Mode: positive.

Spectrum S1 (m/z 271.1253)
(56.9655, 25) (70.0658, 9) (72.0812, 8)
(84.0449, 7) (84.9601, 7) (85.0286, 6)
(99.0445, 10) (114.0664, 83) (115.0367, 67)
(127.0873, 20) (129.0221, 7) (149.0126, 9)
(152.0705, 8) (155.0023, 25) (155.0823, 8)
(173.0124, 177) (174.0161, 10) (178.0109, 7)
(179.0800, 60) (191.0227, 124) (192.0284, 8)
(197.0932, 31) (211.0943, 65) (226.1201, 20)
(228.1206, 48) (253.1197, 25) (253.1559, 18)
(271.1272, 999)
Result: Mass differences fit HNCO to 228.1206. Small ions: 127.0873 C6H11N2O+, 99.0445 C5H7O2+, 70.0658 C4H8N+. Retention time: 0.5 min.

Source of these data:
Source: Homo sapiens
MS platform: Q Exactive
Method: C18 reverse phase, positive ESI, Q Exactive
Material: feces
Extract: ethanol-water (9:1)
Time: day 2
Accession: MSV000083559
